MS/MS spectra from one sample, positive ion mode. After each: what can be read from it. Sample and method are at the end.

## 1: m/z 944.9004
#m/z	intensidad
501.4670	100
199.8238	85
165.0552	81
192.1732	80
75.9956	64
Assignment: Ion formula probably C61H118NO5+.

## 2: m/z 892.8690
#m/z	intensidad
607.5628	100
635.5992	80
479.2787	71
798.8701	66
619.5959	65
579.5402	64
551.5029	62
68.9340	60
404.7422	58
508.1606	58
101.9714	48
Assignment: Ion C57H114NO5+, likely [M+NH4]+ of C57H110O5; structure open.

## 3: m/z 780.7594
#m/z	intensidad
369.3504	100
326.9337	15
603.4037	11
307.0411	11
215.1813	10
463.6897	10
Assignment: Probably CE 26:1, C53H94O2, as [M+NH4]+. Estimated probability 0.78.
Fragment ions: 369.3504 C27H45+

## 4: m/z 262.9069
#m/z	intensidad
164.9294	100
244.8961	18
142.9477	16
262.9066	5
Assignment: Reads as inorganic or metal-containing ion. Estimated probability 0.80.

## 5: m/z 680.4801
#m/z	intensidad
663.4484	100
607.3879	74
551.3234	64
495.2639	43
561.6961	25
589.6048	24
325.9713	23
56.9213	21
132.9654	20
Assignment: Ion formula probably C42H67NO4P+. The call may need more than this one scan.

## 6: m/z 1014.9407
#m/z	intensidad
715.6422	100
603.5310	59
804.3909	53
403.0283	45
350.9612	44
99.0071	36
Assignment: Ion formula probably C65H124NO6+. Class: Glycerolipids. Estimated probability 0.81.
Fragment ions: 99.0071 C4H3O3+; 603.5310 C39H71O4+; 715.6422 C46H85NO4+•

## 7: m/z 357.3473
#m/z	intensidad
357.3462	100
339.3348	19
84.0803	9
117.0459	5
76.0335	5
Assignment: Ion formula probably C21H45N2O2+. Estimated probability 0.88.
Possible structures for C21H44N2O2 [M+H]+ (probability): 6-amino-2-(pentadecylamino)hexanoic acid, CCCCCCCCCCCCCCCNC(CCCCN)C(=O)O 0.24; none of these 0.76
Fragment ions: 84.0803 C5H10N+; 339.3348 C21H43N2O+ (loss of H2O); 357.3462 C21H45N2O2+ (precursor)

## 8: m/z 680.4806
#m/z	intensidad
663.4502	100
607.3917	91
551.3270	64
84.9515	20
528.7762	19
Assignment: Tentatively Tris(2,4-di-tert-butylphenyl)phosphate, CC(C)(C)c1ccc(OP(=O)(Oc2ccc(C(C)(C)C)cc2C(C)(C)C)Oc2ccc(C(C)(C)C)cc2C(C)(C)C)c(C(C)(C)C)c1 (C42H63O4P, [M+NH4]+). Class: Organic phosphoric acids and derivatives. Estimated probability 0.63.
Possible structures for C42H63O4P [M+NH4]+ (probability): Tris(2,4-di-tert-butylphenyl)phosphate, CC(C)(C)c1ccc(OP(=O)(Oc2ccc(C(C)(C)C)cc2C(C)(C)C)Oc2ccc(C(C)(C)C)cc2C(C)(C)C)c(C(C)(C)C)c1 0.63; none of these 0.37
Fragment ions: 551.3270 C34H48O4P+; 663.4502 C42H64O4P+ (loss of NH3)

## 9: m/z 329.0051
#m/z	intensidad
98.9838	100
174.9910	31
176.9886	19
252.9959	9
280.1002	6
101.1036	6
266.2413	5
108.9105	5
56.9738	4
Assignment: Ion formula probably C9H19Cl3O4P+. What was isolated is the M+2 isotope of that ion. Estimated probability 0.76.

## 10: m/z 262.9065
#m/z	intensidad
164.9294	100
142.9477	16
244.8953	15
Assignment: Reads as inorganic or metal-containing ion. Estimated probability 0.80.

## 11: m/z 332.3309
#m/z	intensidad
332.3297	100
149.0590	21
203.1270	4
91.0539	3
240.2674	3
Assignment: Composition C23H42N+; not identified further.

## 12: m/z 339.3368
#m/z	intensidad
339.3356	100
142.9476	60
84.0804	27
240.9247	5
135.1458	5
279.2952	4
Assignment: Ion formula probably C21H43N2O+. Another ion of the same compound would help confirm this.

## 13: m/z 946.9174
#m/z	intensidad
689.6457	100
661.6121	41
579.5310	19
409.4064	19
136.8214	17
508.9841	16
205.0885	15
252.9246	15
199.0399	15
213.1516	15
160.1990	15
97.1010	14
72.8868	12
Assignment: Ion formula probably C61H120NO5+. This scan alone may not settle the call.

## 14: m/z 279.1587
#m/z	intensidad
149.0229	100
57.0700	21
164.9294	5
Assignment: [M+H]+ of C16H22O4; a weak lead is Dibutyl phthalate, CCCCOC(=O)c1ccccc1C(=O)OCCCC or something close to it. Class: Benzene and substituted derivatives. Estimated probability 0.55.
Possible structures for C16H22O4 [M+H]+ (probability): Dibutyl phthalate, CCCCOC(=O)c1ccccc1C(=O)OCCCC 0.55; Diisobutyl phthalate, CC(C)COC(=O)c1ccccc1C(=O)OCC(C)C 0.11; none of these 0.34
Fragment ions: 57.0700 C4H9+; 149.0229 C8H5O3+

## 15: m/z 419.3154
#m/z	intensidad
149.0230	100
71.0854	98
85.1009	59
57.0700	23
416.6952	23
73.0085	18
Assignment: Tentative formulas, best first: C26H43O4+, score 0.84. Top candidate: [M+H]+ of C26H42O4. Assuming C26H43O4+: fragment formulas: 149.0230 C8H5O3+, 85.1009 C6H13+, 71.0854 C5H11+, 57.0700 C4H9+. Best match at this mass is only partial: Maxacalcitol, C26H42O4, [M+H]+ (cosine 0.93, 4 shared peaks).

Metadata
Source: Homo sapiens
MS platform: Thermo Q Exactive Orbitrap
Study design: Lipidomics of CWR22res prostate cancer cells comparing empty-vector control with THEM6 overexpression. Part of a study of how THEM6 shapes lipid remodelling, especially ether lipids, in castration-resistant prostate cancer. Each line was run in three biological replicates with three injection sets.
Material: prostate cancer cells
Genotype: THEM6 overexpression
Strain: CWR22res
Extract: butanol-methanol 1:1
Sample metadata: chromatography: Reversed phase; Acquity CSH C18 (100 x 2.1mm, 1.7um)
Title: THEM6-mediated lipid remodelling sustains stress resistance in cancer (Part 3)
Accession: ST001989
